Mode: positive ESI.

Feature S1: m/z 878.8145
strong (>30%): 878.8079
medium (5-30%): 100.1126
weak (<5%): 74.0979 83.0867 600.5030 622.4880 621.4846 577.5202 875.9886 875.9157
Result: Low-mass fragments fit 100.1126 C6H14N+, 83.0867 C6H11+. Eluted at 10.2 min.

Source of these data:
Organism or sample type: Homo sapiens
Study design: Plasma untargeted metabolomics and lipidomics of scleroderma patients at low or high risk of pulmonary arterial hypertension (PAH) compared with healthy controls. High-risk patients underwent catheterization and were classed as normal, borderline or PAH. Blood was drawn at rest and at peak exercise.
Clinical group: scleroderma, low risk of PAH
Material: plasma
Treatment: peak exercise
Method: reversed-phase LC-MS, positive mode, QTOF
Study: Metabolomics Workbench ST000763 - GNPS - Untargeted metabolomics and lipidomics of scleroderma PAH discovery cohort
